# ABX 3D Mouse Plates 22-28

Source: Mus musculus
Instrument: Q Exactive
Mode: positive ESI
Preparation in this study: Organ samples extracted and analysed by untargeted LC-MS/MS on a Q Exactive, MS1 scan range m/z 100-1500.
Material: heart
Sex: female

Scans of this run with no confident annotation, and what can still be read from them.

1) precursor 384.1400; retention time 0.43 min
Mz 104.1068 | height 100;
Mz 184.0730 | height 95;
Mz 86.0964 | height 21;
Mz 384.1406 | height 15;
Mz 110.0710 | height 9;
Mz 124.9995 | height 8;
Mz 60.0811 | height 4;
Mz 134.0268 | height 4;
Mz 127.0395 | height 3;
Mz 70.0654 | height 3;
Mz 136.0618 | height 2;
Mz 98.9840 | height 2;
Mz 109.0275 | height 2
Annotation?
A weak lead: LPC 6:2;O2, C14H26NO9P, [M+H]+.
Assigned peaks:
86.0964 C5H12N+
104.1068 C5H14NO+
124.9995 C2H6O4P+
184.0730 C5H15NO4P+
384.1406 C14H27NO9P+ precursor

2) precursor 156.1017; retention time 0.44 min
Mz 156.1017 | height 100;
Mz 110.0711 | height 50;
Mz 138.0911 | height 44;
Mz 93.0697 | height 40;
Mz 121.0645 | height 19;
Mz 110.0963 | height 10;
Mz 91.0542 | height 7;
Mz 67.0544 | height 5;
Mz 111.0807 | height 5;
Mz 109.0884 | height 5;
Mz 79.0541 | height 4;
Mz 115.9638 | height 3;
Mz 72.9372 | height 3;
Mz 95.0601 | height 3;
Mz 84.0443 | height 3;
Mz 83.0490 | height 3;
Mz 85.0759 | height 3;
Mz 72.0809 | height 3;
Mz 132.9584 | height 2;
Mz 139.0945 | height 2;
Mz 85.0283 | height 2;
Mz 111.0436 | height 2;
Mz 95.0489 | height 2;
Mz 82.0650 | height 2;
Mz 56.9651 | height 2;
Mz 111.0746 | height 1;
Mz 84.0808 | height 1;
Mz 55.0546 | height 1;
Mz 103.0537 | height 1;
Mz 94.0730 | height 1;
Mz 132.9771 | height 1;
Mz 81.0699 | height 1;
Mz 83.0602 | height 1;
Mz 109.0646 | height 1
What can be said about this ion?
Tentative composition C8H14NO2+. This spectrum alone may not be enough to confirm it.
Assigned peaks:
67.0544 C5H7+ (C3H7NO2 lost)
72.0809 C4H10N+ (C4H4O2 lost)
79.0541 C6H7+ (C2H7NO2 lost)
82.0650 C5H8N+ (C3H6O2 lost)
83.0490 C5H7O+ (C3H7NO lost)
84.0443 C4H6NO+ (C4H8O lost)
85.0283 C4H5O2+ (C4H9N lost)
91.0542 C7H7+ (CH7NO2 lost)
93.0697 C7H9+ (CH5NO2 lost)
95.0489 C6H7O+ (C2H7NO lost)
110.0963 C7H12N+ (CH2O2 lost)
111.0436 C6H7O2+ (C2H7N lost)
111.0807 C7H11O+ (CH3NO lost)
121.0645 C8H9O+ (H2O + NH3 lost)
138.0911 C8H12NO+ (H2O lost)
156.1017 C8H14NO2+ precursor

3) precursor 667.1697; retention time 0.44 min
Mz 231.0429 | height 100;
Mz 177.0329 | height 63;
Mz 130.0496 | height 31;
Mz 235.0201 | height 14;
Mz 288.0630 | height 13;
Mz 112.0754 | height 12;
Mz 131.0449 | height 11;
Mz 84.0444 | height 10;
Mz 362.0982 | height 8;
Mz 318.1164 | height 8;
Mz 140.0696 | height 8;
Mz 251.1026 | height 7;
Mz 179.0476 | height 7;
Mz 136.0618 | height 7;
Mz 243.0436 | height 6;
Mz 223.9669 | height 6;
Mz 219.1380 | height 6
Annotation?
Fragments with one fitting formula: 136.0618 C5H6N5+, 130.0496 C5H8NO3+, 112.0754 C6H10NO+, 84.0444 C4H6NO+.

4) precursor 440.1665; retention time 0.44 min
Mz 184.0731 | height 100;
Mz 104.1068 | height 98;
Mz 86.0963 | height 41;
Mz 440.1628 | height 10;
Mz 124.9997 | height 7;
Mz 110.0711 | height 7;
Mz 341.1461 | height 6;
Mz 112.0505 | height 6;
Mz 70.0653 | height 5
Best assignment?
Fragments with one fitting formula: 112.0505 C4H6N3O+, 110.0711 C5H8N3+, 104.1068 C5H14NO+, 86.0963 C5H12N+, 70.0653 C4H8N+. Often a marker: 104.1068 (choline); isomers are possible.

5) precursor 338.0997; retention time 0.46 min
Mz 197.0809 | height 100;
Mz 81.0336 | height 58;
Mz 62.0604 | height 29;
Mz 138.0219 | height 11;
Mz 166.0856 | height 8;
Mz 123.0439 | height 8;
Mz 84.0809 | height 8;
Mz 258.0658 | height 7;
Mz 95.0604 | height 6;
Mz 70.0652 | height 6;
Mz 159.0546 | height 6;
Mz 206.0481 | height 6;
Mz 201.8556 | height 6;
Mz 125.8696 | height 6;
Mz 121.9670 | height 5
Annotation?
C12H21NO8P+; most likely C12H20NO8P as [M+H]+. No structure assigned.
Assigned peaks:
62.0604 C2H8NO+
70.0652 C4H8N+
81.0336 C5H5O+
84.0809 C5H10N+
123.0439 C7H7O2+
166.0856 C9H12NO2+
197.0809 C10H13O4+
Structure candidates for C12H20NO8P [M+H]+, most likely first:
0.10 NCCOP(=O)(O)OCC(O)COC(=O)CCc1ccco1 (in silico)
0.06 NCCOP(=O)(O)OCC(CO)OC(=O)CCc1ccco1 (in silico)
0.84 not listed

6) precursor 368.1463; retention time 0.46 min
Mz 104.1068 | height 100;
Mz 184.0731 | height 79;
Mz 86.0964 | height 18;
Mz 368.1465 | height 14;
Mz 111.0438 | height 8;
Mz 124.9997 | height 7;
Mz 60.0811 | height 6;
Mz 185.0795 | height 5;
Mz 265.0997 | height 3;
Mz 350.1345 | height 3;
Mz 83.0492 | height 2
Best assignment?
Tentative composition C14H27NO8P+. This ion alone may not settle the call.
Assigned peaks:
60.0811 C3H10N+
86.0964 C5H12N+
104.1068 C5H14NO+
111.0438 C6H7O2+
124.9997 C2H6O4P+
184.0731 C5H15NO4P+
368.1465 C14H27NO8P+ precursor

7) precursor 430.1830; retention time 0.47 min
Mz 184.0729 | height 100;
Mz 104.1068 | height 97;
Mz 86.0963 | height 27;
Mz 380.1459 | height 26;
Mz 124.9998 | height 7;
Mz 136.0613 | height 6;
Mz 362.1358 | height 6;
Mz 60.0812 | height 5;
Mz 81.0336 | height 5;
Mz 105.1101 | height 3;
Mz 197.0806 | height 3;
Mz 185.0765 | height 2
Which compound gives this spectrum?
Tentative composition C16H33NO10P+. This ion alone may not settle the call.
Assigned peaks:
60.0812 C3H10N+
81.0336 C5H5O+
86.0963 C5H12N+
104.1068 C5H14NO+
124.9998 C2H6O4P+
184.0729 C5H15NO4P+
362.1358 C15H25NO7P+ (CH8O3 lost)
380.1459 C15H27NO8P+ (CH6O2 lost)

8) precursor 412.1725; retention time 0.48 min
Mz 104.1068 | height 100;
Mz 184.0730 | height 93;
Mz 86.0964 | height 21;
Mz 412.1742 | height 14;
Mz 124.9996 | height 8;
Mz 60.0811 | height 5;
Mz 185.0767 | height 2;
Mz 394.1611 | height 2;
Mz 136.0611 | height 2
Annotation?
A weak lead: LPC 8:2;O2, C16H30NO9P, [M+H]+.
Assigned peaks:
60.0811 C3H10N+
86.0964 C5H12N+
104.1068 C5H14NO+
124.9996 C2H6O4P+
184.0730 C5H15NO4P+
412.1742 C16H31NO9P+ precursor

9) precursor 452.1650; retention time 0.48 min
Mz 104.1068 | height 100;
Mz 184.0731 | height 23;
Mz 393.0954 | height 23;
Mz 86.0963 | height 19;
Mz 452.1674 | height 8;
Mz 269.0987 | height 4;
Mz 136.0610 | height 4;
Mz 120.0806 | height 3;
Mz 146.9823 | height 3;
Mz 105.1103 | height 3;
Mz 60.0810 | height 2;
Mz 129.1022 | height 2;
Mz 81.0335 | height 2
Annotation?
Fragments with one fitting formula: 104.1068 C5H14NO+, 86.0963 C5H12N+. Often a marker: 104.1068 (choline); isomers are possible.

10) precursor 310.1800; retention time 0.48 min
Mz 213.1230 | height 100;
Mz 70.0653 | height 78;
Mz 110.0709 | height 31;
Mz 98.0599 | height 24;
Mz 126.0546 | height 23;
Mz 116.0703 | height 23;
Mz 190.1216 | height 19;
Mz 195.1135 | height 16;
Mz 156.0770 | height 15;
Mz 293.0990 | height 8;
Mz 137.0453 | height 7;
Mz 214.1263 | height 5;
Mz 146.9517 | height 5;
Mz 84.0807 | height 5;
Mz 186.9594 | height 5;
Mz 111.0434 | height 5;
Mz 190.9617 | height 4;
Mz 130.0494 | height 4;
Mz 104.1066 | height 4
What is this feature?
Fragments with one fitting formula: 126.0546 C6H8NO2+, 116.0703 C5H10NO2+, 110.0709 C5H8N3+, 98.0599 C5H8NO+, 70.0653 C4H8N+. Often a marker: 110.0709 (histidine immonium), 70.0653 (proline immonium); isomers are possible.

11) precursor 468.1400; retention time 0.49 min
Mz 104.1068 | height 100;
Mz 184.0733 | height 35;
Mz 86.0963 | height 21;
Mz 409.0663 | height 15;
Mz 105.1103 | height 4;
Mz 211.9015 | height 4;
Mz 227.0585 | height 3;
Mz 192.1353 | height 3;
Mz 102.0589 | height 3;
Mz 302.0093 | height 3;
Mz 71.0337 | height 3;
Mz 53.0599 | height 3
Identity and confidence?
Losses from the precursor: C3H9N to 409.0663. Fragments with one fitting formula: 104.1068 C5H14NO+, 86.0963 C5H12N+. Often a marker: 104.1068 (choline); isomers are possible.

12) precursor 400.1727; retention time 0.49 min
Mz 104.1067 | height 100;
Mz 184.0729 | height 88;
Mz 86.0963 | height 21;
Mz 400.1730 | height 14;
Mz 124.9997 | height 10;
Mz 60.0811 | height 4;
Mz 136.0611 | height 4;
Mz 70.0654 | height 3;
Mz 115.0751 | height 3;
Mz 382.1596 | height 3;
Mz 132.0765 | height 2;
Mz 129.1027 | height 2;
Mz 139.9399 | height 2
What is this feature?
A weak lead: LPC 7:1;O2, C15H30NO9P, [M+H]+.
Assigned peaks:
86.0963 C5H12N+
104.1067 C5H14NO+
124.9997 C2H6O4P+
184.0729 C5H15NO4P+
400.1730 C15H31NO9P+ precursor

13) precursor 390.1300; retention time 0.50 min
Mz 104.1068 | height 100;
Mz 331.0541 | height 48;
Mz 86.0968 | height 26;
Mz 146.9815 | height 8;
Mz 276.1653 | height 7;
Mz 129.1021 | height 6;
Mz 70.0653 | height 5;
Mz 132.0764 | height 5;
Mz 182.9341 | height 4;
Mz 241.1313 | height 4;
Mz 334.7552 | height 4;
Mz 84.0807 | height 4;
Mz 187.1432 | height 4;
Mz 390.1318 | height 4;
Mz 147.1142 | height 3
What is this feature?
Fragments with one fitting formula: 129.1021 C6H13N2O+, 104.1068 C5H14NO+, 86.0968 C5H12N+, 70.0653 C4H8N+. Often a marker: 104.1068 (choline), 86.0968 (leucine or isoleucine immonium); isomers are possible.

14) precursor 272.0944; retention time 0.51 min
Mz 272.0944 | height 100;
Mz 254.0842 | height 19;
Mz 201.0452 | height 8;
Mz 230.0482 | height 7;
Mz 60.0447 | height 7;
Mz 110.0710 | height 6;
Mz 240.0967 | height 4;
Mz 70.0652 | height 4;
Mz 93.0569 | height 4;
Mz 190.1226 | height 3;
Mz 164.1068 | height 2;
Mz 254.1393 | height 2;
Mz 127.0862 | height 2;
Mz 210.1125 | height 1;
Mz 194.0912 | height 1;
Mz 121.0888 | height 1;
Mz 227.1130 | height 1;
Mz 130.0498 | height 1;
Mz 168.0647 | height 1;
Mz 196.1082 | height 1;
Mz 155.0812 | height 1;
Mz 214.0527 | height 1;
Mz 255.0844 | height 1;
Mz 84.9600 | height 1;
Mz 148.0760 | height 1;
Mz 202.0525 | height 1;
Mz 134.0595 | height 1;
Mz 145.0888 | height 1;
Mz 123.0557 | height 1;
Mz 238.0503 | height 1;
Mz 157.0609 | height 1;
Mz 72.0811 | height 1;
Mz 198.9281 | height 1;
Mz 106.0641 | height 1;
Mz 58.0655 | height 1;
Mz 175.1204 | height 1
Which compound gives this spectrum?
Losses from the precursor: H2O to 254.0842, C3H6 to 230.0482. Ranked ion formulas (unconfirmed): C12H18NO4S+, score 0.89. Top candidate: [M+H]+ of C12H17NO4S. Assuming C12H18NO4S+: main product ions: 254.0842 C12H16NO3S+, 230.0482 C9H12NO4S+, 214.0527 C9H12NO3S+, 210.1125 C11H16NO3+, 202.0525 C8H12NO3S+, 190.1226 C12H16NO+, 168.0647 C8H10NO3+, 164.1068 C10H14NO+, 148.0760 C9H10NO+, 134.0595 C8H8NO+, 130.0498 C5H8NO3+, 70.0652 C4H8N+, 60.0447 C2H6NO+.

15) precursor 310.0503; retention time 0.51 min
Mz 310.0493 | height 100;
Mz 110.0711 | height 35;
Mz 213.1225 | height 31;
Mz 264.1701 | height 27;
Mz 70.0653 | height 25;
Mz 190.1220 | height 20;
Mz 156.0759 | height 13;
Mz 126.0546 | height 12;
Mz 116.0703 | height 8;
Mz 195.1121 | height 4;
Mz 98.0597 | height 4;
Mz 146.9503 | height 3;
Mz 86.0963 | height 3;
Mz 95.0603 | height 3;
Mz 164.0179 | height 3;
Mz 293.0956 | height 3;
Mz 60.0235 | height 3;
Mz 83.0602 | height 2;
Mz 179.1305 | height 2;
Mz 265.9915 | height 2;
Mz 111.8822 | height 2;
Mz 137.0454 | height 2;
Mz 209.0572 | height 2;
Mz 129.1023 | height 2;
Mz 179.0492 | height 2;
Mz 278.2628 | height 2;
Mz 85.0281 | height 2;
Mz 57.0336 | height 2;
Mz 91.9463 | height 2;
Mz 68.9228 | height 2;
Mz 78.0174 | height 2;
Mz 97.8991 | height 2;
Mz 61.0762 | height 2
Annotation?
Fragments with one fitting formula: 156.0759 C6H10N3O2+, 126.0546 C6H8NO2+, 110.0711 C5H8N3+, 98.0597 C5H8NO+, 95.0603 C5H7N2+, 86.0963 C5H12N+, 85.0281 C4H5O2+, 83.0602 C4H7N2+, 70.0653 C4H8N+, 57.0336 C3H5O+. Often a marker: 110.0711 (histidine immonium), 70.0653 (proline immonium); isomers are possible.

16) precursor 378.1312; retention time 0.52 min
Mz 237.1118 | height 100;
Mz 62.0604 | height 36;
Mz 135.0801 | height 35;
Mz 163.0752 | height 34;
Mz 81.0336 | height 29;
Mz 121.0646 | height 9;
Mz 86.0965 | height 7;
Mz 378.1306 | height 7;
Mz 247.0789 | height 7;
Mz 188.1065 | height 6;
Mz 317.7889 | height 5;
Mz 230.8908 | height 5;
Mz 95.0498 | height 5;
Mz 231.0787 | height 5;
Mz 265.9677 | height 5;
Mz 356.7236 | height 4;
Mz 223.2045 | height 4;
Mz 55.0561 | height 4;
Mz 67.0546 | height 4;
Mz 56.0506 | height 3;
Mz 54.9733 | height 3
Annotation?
Losses from the precursor: C2H8NO4P to 237.1118. Fragments with one fitting formula: 135.0801 C9H11O+, 121.0646 C8H9O+, 86.0965 C5H12N+, 81.0336 C5H5O+, 62.0604 C2H8NO+.
